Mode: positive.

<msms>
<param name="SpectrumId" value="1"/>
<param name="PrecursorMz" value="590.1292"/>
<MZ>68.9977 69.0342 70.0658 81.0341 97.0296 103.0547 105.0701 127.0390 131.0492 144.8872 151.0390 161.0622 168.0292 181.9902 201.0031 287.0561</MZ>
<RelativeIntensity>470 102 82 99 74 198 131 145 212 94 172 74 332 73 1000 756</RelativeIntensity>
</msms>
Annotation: Candidate ion formulas, none certain: C30H24NO12+ (score 0.73, explains 80%). If C30H24NO12+: assigned ions: 287.0561 C15H11O6+, 201.0031 C7H5O7+, 168.0292 C7H6NO4+, 151.0390 C8H7O3+, 131.0492 C9H7O+, 127.0390 C6H7O3+, 105.0701 C8H9+, 103.0547 C8H7+, 81.0341 C5H5O+, 70.0658 C4H8N+, 69.0342 C4H5O+, 68.9977 C3HO2+. CE 27.5.

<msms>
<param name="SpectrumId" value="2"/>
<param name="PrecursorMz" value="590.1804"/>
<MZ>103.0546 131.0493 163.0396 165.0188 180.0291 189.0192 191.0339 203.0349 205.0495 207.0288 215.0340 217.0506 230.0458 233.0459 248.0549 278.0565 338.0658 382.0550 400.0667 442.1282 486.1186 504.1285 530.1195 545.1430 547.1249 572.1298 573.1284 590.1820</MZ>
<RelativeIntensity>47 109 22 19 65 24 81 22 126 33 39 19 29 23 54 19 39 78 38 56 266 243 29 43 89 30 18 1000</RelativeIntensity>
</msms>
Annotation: Low-mass fragments fit 103.0546 C8H7+. CE 27.5.

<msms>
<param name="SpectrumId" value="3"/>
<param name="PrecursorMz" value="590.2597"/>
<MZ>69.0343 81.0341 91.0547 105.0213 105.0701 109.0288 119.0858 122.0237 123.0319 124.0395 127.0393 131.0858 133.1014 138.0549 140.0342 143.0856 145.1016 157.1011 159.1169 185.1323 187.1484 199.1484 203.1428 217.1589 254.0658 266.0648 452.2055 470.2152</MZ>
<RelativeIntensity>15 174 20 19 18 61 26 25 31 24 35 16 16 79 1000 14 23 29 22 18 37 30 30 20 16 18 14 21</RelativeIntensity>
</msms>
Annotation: Ion formula probably C30H40NO11+. Confidence 0.60. CE 27.5.
Peak assignments: m/z 81.0341 C5H5O+ | m/z 109.0288 C6H5O2+ | m/z 138.0549 C7H8NO2+ | m/z 140.0342 C6H6NO3+

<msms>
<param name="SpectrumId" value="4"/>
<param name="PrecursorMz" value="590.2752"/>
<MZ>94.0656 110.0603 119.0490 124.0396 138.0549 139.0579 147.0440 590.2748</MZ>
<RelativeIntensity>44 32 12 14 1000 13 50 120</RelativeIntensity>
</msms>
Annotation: Candidate ion formulas, none certain: C34H40NO8+ (score 0.73, explains 94%); C26H44N3O10S+ (score 0.18, explains 100%). The first would be C34H39NO8 as [M+H]+. If C34H40NO8+: main product ions: 147.0440 C9H7O2+, 138.0549 C7H8NO2+, 94.0656 C6H8N+. CE 27.5.

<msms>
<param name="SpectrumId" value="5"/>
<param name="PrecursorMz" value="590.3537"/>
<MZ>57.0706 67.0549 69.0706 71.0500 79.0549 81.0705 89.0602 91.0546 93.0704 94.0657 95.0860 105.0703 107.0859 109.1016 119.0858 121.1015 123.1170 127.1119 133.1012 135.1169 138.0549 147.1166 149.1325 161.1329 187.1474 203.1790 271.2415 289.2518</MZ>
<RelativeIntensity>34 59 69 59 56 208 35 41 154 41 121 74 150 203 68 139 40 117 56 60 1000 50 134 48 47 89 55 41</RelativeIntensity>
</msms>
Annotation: Ion formula probably C29H52NO11+. Confidence 0.81. CE 27.5.
Peak assignments: m/z 67.0549 C5H7+ | m/z 69.0706 C5H9+ | m/z 71.0500 C4H7O+ | m/z 79.0549 C6H7+ | m/z 81.0705 C6H9+ | m/z 91.0546 C7H7+ | m/z 93.0704 C7H9+ | m/z 95.0860 C7H11+ | m/z 105.0703 C8H9+ | m/z 107.0859 C8H11+ | m/z 109.1016 C8H13+ | m/z 119.0858 C9H11+ | m/z 121.1015 C9H13+ | m/z 123.1170 C9H15+ | m/z 127.1119 C8H15O+ | m/z 133.1012 C10H13+ | m/z 135.1169 C10H15+ | m/z 147.1166 C11H15+ | m/z 149.1325 C11H17+ | m/z 161.1329 C12H17+ | m/z 187.1474 C14H19+ | m/z 203.1790 C15H23+ | m/z 271.2415 C20H31+

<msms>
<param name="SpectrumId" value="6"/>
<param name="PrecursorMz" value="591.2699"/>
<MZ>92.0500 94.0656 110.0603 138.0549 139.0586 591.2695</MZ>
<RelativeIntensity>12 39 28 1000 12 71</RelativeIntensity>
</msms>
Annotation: Ion formula probably C33H39N2O8+. Confidence 0.68. CE 27.5.
Peak assignments: m/z 138.0549 C7H8NO2+ | m/z 591.2695 C33H39N2O8+ (precursor)

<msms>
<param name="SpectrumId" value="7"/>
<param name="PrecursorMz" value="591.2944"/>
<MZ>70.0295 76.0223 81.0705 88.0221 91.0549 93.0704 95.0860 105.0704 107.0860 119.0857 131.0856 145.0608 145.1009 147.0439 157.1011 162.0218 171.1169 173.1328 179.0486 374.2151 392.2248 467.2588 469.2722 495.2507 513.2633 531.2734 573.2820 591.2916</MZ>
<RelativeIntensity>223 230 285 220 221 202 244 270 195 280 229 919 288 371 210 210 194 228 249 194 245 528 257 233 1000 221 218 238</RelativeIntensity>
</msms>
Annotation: Precursor loses C2H4O2 to 531.2734. Low-mass fragments fit 173.1328 C13H17+, 171.1169 C13H15+, 157.1011 C12H13+, 145.1009 C11H13+, 145.0608 C5H9N2O3+, 131.0856 C10H11+, 119.0857 C9H11+, 107.0860 C8H11+, 105.0704 C8H9+, 95.0860 C7H11+, 93.0704 C7H9+, 81.0705 C6H9+. CE 27.5.

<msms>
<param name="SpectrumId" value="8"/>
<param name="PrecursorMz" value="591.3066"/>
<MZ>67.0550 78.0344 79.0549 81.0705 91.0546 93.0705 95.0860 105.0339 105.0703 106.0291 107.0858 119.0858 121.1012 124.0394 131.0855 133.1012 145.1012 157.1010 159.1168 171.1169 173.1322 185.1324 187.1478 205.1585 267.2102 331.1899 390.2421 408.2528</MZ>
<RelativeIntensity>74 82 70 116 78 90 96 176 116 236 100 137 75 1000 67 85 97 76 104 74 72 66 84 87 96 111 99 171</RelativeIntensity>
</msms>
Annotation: Low-mass fragments fit 173.1322 C13H17+, 171.1169 C13H15+, 159.1168 C12H15+, 157.1010 C12H13+, 145.1012 C11H13+, 133.1012 C10H13+, 131.0855 C10H11+, 124.0394 C6H6NO2+, 121.1012 C9H13+, 119.0858 C9H11+, 107.0858 C8H11+, 105.0703 C8H9+, 95.0860 C7H11+, 93.0705 C7H9+, 91.0546 C7H7+, 81.0705 C6H9+, 79.0549 C6H7+, 78.0344 C5H4N+. Candidate ion formulas, none certain: C34H43N2O7+ (score 0.33, explains 100%). CE 27.5.

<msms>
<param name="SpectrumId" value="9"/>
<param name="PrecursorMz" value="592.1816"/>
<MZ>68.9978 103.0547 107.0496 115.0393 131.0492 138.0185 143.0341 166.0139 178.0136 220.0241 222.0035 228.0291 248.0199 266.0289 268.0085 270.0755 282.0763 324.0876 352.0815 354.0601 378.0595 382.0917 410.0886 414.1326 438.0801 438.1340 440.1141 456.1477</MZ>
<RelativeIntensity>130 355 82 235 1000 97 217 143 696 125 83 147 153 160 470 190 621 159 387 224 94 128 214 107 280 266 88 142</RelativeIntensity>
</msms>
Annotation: Low-mass fragments fit 143.0341 C6H7O4+, 115.0393 C5H7O3+, 107.0496 C7H7O+, 103.0547 C8H7+. CE 27.5.

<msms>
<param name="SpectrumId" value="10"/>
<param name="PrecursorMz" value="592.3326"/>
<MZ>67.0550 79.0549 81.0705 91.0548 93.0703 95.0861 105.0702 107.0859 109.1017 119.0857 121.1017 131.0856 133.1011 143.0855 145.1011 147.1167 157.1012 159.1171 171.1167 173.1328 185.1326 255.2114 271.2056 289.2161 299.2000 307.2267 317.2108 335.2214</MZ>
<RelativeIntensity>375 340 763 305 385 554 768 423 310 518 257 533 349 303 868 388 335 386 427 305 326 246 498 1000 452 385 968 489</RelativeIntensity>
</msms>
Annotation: Ion formula probably C28H50NO12+. Confidence 0.84. CE 27.5.
Peak assignments: m/z 67.0550 C5H7+ | m/z 79.0549 C6H7+ | m/z 81.0705 C6H9+ | m/z 91.0548 C7H7+ | m/z 93.0703 C7H9+ | m/z 95.0861 C7H11+ | m/z 105.0702 C8H9+ | m/z 107.0859 C8H11+ | m/z 109.1017 C8H13+ | m/z 119.0857 C9H11+ | m/z 121.1017 C9H13+ | m/z 131.0856 C10H11+ | m/z 133.1011 C10H13+ | m/z 143.0855 C11H11+ | m/z 145.1011 C11H13+ | m/z 147.1167 C11H15+ | m/z 157.1012 C12H13+ | m/z 159.1171 C12H15+ | m/z 171.1167 C13H15+ | m/z 173.1328 C13H17+ | m/z 185.1326 C14H17+ | m/z 255.2114 C19H27+ | m/z 271.2056 C19H27O+ | m/z 289.2161 C19H29O2+ | m/z 299.2000 C20H27O2+ | m/z 307.2267 C19H31O3+ | m/z 317.2108 C20H29O3+ | m/z 335.2214 C20H31O4+

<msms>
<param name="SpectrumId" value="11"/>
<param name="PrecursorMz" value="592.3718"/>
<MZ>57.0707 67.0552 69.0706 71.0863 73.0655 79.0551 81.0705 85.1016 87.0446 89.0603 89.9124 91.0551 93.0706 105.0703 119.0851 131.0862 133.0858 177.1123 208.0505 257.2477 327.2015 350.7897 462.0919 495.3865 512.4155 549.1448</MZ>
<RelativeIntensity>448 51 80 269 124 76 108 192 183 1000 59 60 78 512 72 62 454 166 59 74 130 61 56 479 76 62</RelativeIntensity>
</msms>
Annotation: Tentatively CCCCCCCCCCCCOCCOCCOCCOCCOCCOCCOCCOS(=O)(=O)O or a related isomer (C26H54O11S, [M+NH4]+). Class: Organic sulfuric acids and derivatives. Confidence 0.60. CE 27.5.
Peak assignments: m/z 57.0707 C4H9+ | m/z 67.0552 C5H7+ | m/z 69.0706 C5H9+ | m/z 71.0863 C5H11+ | m/z 73.0655 C4H9O+ | m/z 79.0551 C6H7+ | m/z 81.0705 C6H9+ | m/z 85.1016 C6H13+ | m/z 87.0446 C4H7O2+ | m/z 89.0603 C4H9O2+ | m/z 91.0551 C7H7+ | m/z 93.0706 C7H9+ | m/z 105.0703 C8H9+ | m/z 119.0851 C9H11+ | m/z 131.0862 C10H11+ | m/z 133.0858 C6H13O3+ | m/z 177.1123 C8H17O4+ | m/z 257.2477 C16H33O2+ | m/z 327.2015 C14H31O8+
Structure candidates for C26H54O11S [M+NH4]+, most likely first: CCCCCCCCCCCCOCCOCCOCCOCCOCCOCCOCCOS(=O)(=O)O: 0.60 | other: 0.40

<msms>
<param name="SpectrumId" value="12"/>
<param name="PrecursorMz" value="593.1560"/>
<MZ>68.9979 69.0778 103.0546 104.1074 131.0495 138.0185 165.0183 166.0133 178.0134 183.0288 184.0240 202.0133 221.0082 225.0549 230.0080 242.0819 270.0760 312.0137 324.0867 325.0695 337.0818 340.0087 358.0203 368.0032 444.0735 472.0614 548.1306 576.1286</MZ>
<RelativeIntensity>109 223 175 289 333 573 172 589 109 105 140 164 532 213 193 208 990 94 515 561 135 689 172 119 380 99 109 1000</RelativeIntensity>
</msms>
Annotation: Low-mass fragments fit 166.0133 C7H4NO4+, 104.1074 C5H14NO+, 103.0546 C8H7+. Commonly read as 104.1074 (choline), though other structures fit. CE 27.5.

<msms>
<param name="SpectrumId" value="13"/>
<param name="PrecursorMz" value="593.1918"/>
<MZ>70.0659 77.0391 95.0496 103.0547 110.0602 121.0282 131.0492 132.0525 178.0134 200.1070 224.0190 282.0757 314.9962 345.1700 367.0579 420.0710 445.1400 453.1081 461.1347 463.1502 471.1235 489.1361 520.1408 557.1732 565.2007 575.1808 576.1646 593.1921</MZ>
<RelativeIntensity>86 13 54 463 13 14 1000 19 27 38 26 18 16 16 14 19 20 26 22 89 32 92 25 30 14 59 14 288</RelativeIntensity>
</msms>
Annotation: Ion formula probably C34H29N2O8+. Confidence 0.62. CE 27.5.
Peak assignments: m/z 70.0659 C4H8N+ | m/z 95.0496 C6H7O+ | m/z 103.0547 C8H7+ | m/z 131.0492 C9H7O+ | m/z 463.1502 C25H23N2O7+ | m/z 575.1808 C34H27N2O7+ loss of H2O | m/z 593.1921 C34H29N2O8+ (precursor)

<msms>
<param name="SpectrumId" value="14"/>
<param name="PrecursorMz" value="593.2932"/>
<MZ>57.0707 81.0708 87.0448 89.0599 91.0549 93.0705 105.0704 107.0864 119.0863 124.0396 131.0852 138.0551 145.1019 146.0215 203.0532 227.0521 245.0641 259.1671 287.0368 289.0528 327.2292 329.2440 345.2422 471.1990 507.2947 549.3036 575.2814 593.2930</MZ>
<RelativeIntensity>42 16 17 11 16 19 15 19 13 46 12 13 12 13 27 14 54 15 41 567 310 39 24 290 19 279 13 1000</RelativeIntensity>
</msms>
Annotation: Likely formula C29H46O11 ([M+Na]+, ion C29H46NaO11+). Class: Prenol lipids. Confidence 0.90. CE 27.5.
Peak assignments: m/z 57.0707 C4H9+ | m/z 203.0532 C6H12NaO6+ | m/z 245.0641 C8H14NaO7+ | m/z 287.0368 C9H12NaO9+ | m/z 289.0528 C9H14NaO9+ | m/z 327.2292 C20H32NaO2+ | m/z 345.2422 C22H33O3+ | m/z 549.3036 C28H46NaO9+ loss of CO2 | m/z 593.2930 C29H46NaO11+ (precursor)

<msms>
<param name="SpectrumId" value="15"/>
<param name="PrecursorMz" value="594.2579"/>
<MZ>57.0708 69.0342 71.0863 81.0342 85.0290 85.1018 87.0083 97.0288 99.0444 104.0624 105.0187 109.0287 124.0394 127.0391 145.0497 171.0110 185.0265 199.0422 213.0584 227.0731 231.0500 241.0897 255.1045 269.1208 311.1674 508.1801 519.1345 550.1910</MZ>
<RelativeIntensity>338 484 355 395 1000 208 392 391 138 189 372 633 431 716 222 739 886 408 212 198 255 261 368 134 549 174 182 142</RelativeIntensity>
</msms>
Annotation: Ion formula probably C26H44NO12S+. Confidence 0.84. CE 27.5.
Peak assignments: m/z 57.0708 C4H9+ | m/z 69.0342 C4H5O+ | m/z 71.0863 C5H11+ | m/z 81.0342 C5H5O+ | m/z 85.0290 C4H5O2+ | m/z 85.1018 C6H13+ | m/z 87.0083 C3H3O3+ | m/z 97.0288 C5H5O2+ | m/z 99.0444 C5H7O2+ | m/z 104.0624 C8H8+• | m/z 105.0187 C3H5O4+ | m/z 109.0287 C6H5O2+ | m/z 127.0391 C6H7O3+ | m/z 145.0497 C6H9O4+ | m/z 171.0110 C7H7O3S+ | m/z 185.0265 C8H9O3S+ | m/z 199.0422 C9H11O3S+ | m/z 213.0584 C10H13O3S+ | m/z 231.0500 C9H11O7+ | m/z 241.0897 C12H17O3S+ | m/z 269.1208 C14H21O3S+ | m/z 311.1674 C17H27O3S+

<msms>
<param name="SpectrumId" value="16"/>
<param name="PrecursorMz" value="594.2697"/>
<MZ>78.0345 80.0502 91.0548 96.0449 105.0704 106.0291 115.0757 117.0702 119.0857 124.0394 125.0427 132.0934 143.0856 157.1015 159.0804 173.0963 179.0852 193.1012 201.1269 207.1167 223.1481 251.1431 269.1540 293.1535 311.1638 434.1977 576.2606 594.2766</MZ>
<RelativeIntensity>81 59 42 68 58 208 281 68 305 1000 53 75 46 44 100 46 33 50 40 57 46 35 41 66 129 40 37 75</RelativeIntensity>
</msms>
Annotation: Ion formula probably C33H40NO9+. Confidence 0.83. CE 27.5.
Peak assignments: m/z 78.0345 C5H4N+ | m/z 80.0502 C5H6N+ | m/z 91.0548 C7H7+ | m/z 96.0449 C5H6NO+ | m/z 105.0704 C8H9+ | m/z 106.0291 C6H4NO+ | m/z 115.0757 C6H11O2+ | m/z 117.0702 C9H9+ | m/z 119.0857 C9H11+ | m/z 124.0394 C6H6NO2+ | m/z 143.0856 C11H11+ | m/z 157.1015 C12H13+ | m/z 159.0804 C11H11O+ | m/z 173.0963 C12H13O+ | m/z 193.1012 C15H13+ | m/z 201.1269 C14H17O+ | m/z 207.1167 C16H15+ | m/z 223.1481 C17H19+ | m/z 269.1540 C18H21O2+ | m/z 293.1535 C20H21O2+ | m/z 311.1638 C20H23O3+ | m/z 434.1977 C26H28NO5+ | m/z 594.2766 C33H40NO9+ (precursor)

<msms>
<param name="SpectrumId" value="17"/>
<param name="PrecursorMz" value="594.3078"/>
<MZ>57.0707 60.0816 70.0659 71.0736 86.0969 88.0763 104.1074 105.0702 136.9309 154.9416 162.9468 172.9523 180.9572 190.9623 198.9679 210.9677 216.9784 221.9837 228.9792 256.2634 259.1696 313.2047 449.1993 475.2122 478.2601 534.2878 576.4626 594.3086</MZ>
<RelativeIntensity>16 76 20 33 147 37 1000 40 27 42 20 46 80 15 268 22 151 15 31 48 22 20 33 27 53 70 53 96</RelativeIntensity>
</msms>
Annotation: Low-mass fragments fit 104.1074 C5H14NO+, 86.0969 C5H12N+. Commonly read as 104.1074 (choline), though other structures fit. Candidate ion formulas, none certain: C29H49NNaO8S+ (score 0.19, explains 78%). CE 27.5.

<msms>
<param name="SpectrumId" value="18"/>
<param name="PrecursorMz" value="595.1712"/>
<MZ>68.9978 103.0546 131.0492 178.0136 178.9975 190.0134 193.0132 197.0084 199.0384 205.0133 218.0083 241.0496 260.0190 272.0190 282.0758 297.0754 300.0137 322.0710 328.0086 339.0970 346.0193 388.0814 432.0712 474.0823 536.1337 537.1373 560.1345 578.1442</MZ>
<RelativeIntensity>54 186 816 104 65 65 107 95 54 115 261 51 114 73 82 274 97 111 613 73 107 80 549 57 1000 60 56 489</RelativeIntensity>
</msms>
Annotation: Precursor loses NH3 to 578.1442. Candidate ion formulas, none certain: C33H27N2O9+ (score 0.67, explains 100%); C25H31N4O11S+ (score 0.13, explains 100%). If C33H27N2O9+: assigned ions: 578.1442 C33H24NO9+, 560.1345 C33H22NO8+, 536.1337 C31H22NO8+, 474.0823 C25H16NO9+, 432.0712 C23H14NO8+, 388.0814 C22H14NO6+, 346.0193 C15H8NO9+, 339.0970 C18H15N2O5+, 322.0710 C18H12NO5+, 297.0754 C17H13O5+, 282.0758 C16H12NO4+, 241.0496 C14H9O4+, 199.0384 C12H7O3+, 197.0084 C8H5O6+, 193.0132 C9H5O5+, 131.0492 C9H7O+, 103.0546 C8H7+, 68.9978 C3HO2+. CE 27.5.

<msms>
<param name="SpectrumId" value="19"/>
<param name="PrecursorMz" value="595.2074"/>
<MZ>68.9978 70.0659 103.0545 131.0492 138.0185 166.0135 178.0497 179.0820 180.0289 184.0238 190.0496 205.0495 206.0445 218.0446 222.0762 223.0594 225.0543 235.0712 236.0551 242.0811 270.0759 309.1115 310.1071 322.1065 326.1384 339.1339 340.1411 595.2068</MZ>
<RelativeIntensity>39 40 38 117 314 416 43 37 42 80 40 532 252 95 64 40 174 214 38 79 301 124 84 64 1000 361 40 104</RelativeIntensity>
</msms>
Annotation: Candidate ion formulas, none certain: C34H31N2O8+ (score 0.67, explains 97%). The first would be C34H30N2O8 as [M+H]+. If C34H31N2O8+: peaks explained: 339.1339 C19H19N2O4+, 326.1384 C19H20NO4+, 310.1071 C18H16NO4+, 309.1115 C19H17O4+, 270.0759 C15H12NO4+, 242.0811 C14H12NO3+, 235.0712 C11H11N2O4+, 225.0543 C14H9O3+, 223.0594 C11H11O5+, 222.0762 C11H12NO4+, 218.0446 C11H8NO4+, 206.0445 C10H8NO4+, 205.0495 C11H9O4+, 190.0496 C10H8NO3+, 184.0238 C7H6NO5+, 180.0289 C8H6NO4+, 178.0497 C9H8NO3+, 166.0135 C7H4NO4+, 138.0185 C6H4NO3+, 131.0492 C9H7O+, 70.0659 C4H8N+. CE 27.5.

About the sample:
Study organism: Scutellaria barbata
Instrument: Q Exactive
Title: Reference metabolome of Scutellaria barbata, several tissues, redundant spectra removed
